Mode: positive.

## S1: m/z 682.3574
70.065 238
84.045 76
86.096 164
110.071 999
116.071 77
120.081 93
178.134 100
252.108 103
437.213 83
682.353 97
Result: By mass alone: 120.081 C8H10N+, 116.071 C5H10NO2+, 86.096 C5H12N+, 84.045 C4H6NO+, 70.065 C4H8N+. Formula: undetermined. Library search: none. RT = 1.6 min

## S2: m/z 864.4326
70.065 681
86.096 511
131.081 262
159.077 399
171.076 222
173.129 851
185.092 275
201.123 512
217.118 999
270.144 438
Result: Best ion formula, uncertain: C40H62N7O14+. This ion alone may not settle the call. Confidence 0.64. RT = 1.7 min.
Peaks: 270.144 C12H20N3O4+; 201.123 C9H17N2O3+; 185.092 C8H13N2O3+; 173.129 C8H17N2O2+; 171.076 C7H11N2O3+; 159.077 C6H11N2O3+; 131.081 C5H11N2O2+; 86.096 C5H12N+; 70.065 C4H8N+

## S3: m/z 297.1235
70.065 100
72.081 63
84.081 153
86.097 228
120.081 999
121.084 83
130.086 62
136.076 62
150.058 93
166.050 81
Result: By mass alone: 136.076 C8H10NO+, 130.086 C6H12NO2+, 120.081 C8H10N+, 86.097 C5H12N+, 84.081 C5H10N+, 72.081 C4H10N+, 70.065 C4H8N+. Tentative formulas, best first: C17H17N2O3+ (score 0.49, explains 80%). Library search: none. RT = 1.8 min

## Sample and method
Sample origin: Mus musculus
Instrument: Q Exactive
Study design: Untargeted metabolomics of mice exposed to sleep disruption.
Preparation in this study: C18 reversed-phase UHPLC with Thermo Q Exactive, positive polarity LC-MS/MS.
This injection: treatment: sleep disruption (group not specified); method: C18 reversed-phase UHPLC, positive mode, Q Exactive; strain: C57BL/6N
Study: ONR MouseStudy
Keywords: Sleep disruption
